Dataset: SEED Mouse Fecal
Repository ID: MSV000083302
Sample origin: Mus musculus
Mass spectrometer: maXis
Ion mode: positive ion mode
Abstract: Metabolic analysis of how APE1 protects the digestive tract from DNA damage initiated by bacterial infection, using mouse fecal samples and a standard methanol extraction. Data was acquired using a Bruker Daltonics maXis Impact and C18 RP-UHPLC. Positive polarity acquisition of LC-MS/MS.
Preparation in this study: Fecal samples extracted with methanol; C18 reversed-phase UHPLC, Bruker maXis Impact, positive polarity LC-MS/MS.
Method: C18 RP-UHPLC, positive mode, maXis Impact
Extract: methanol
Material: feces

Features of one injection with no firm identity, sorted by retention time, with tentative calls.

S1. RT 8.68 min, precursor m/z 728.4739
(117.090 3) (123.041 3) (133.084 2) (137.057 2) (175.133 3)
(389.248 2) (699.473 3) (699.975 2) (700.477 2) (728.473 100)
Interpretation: Losses from the precursor: CO to 700.477. No confident formula. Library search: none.

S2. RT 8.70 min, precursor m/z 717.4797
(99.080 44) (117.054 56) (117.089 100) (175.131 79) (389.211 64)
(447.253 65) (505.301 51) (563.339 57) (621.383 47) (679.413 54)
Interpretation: Low-mass fragments fit 117.054 C5H9O3+, 99.080 C6H11O+. No confident formula. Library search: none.

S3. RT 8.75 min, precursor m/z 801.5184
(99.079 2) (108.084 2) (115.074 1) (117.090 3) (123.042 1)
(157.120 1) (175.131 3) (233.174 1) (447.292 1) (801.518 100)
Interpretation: No confident formula. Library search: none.

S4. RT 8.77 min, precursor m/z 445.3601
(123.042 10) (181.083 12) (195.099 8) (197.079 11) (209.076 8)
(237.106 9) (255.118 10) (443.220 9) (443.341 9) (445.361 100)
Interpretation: No confident formula. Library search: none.

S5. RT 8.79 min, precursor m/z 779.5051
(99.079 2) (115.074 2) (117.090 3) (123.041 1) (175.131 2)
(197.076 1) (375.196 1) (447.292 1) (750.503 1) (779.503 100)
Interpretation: No confident formula. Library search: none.

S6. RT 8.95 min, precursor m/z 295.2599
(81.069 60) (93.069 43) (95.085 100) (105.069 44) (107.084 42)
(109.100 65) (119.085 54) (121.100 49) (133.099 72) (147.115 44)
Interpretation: No confident formula. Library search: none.

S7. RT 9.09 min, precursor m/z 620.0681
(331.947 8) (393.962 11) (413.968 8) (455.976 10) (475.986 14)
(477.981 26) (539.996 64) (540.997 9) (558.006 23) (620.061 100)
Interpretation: Likely inorganic or metal-containing ion. Estimated probability 0.80.

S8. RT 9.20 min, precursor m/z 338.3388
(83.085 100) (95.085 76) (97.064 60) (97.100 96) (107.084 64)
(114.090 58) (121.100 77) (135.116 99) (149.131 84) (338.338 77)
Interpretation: Low-mass fragments fit 97.100 C7H13+, 95.085 C7H11+, 83.085 C6H11+. No confident formula. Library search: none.

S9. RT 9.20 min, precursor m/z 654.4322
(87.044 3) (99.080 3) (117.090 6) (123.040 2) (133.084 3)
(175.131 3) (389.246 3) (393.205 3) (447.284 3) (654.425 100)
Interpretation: Low-mass fragments fit 87.044 C4H7O2+. No confident formula. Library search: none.

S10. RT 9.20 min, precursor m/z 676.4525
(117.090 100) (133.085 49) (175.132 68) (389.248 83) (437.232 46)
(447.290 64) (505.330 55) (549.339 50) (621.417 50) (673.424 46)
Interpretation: No confident formula. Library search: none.

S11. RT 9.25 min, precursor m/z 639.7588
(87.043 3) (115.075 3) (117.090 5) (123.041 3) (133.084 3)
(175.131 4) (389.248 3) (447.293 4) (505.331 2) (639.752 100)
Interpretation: Low-mass fragments fit 87.043 C4H7O2+. No confident formula. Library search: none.

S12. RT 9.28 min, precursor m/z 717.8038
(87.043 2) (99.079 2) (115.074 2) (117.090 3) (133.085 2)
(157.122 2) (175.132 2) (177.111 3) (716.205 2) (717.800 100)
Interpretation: Low-mass fragments fit 87.043 C4H7O2+. No confident formula. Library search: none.

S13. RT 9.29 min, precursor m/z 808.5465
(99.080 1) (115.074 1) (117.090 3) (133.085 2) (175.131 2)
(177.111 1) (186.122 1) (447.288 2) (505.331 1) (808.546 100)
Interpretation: No confident formula. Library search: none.

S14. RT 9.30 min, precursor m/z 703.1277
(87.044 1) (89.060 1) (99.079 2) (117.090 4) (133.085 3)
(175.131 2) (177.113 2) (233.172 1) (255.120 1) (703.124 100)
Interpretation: Low-mass fragments fit 89.060 C4H9O2+, 87.044 C4H7O2+. No confident formula. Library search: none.

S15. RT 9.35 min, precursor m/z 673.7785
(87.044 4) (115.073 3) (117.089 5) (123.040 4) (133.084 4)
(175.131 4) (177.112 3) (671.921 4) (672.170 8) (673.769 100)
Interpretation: Low-mass fragments fit 87.044 C4H7O2+. No confident formula. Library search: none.

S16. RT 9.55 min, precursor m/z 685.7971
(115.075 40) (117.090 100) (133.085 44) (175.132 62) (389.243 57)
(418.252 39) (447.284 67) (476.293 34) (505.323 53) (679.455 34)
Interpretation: No confident formula. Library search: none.

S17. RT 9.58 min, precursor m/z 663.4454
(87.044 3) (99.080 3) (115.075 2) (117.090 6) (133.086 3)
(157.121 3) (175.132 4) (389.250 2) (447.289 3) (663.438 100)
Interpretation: Low-mass fragments fit 87.044 C4H7O2+. No confident formula. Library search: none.

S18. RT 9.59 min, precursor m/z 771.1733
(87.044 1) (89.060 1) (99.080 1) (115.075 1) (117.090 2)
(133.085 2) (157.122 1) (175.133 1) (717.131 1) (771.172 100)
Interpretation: Low-mass fragments fit 89.060 C4H9O2+, 87.044 C4H7O2+. No confident formula. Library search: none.

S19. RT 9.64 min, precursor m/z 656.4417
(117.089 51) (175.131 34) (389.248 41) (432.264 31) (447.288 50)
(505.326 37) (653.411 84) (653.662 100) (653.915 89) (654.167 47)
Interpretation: No confident formula. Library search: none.

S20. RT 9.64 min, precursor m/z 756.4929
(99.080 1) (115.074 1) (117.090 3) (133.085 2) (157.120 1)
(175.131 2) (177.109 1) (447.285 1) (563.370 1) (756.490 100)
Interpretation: No confident formula. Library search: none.

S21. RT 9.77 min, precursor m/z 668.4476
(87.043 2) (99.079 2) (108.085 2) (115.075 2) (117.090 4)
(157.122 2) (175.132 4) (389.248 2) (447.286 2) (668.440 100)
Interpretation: Low-mass fragments fit 87.043 C4H7O2+. No confident formula. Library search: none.

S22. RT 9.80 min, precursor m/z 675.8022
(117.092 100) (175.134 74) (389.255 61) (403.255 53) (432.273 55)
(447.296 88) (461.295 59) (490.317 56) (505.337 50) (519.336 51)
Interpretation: Low-mass fragments fit 117.092 C6H13O2+. No confident formula. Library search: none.

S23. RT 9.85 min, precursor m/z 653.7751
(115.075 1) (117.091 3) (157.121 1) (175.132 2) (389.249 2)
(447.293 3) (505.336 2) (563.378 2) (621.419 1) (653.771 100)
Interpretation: Low-mass fragments fit 117.091 C6H13O2+. No confident formula. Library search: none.

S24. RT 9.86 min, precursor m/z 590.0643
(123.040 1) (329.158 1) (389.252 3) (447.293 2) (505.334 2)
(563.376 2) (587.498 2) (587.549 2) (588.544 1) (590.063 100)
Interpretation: Likely inorganic or metal-containing ion. A better scan would help confirm this. Estimated probability 0.70.

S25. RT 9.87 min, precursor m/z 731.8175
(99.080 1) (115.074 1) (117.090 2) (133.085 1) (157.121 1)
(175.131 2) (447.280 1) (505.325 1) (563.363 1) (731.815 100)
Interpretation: No confident formula. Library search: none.

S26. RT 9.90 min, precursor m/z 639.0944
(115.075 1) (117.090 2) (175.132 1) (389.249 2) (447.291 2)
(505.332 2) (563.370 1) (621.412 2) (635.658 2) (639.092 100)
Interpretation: No confident formula. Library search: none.

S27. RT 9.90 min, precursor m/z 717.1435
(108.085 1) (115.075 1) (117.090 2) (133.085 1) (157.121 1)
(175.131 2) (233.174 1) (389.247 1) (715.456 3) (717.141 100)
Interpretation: No confident formula. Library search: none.

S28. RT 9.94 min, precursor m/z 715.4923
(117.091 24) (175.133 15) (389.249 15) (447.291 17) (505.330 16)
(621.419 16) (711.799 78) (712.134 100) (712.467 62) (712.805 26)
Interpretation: Low-mass fragments fit 117.091 C6H13O2+. No confident formula. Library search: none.

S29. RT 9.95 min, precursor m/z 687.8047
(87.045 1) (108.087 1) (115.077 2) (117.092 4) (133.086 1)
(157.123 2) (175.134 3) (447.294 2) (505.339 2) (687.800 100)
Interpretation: Low-mass fragments fit 133.086 C6H13O3+, 117.092 C6H13O2+. No confident formula. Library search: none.

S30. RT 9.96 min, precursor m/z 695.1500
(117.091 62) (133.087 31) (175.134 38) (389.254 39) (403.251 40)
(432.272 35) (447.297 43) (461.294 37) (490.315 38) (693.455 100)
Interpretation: Low-mass fragments fit 117.091 C6H13O2+. No confident formula. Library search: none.

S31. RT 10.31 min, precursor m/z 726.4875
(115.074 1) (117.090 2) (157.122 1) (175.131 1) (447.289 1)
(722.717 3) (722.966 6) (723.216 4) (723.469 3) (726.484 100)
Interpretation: No confident formula. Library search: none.

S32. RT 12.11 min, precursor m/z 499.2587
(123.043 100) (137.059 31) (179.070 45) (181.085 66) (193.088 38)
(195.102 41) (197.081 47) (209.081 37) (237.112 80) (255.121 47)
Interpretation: Ranked ion formulas (unconfirmed): C23H39N4O6S+ (score 0.09, explains 96%). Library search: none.

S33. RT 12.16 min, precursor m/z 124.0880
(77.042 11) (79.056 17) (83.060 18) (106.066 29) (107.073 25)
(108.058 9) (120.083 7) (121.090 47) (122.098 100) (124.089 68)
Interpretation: Low-mass fragments fit 83.060 C4H7N2+. No confident formula. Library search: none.

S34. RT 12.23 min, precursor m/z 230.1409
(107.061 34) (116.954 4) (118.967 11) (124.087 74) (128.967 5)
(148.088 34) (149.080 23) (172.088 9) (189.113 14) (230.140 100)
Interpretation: Best ion formula, uncertain: C12H16N5+. A better scan would help confirm this. Estimated probability 0.79.
Peak assignments: m/z 230.140 C12H16N5+ (precursor); m/z 189.113 C10H13N4+ (C2H3N lost); m/z 148.088 C8H10N3+ (C4H6N2 lost); m/z 124.087 C6H10N3+; m/z 107.061 C6H7N2+
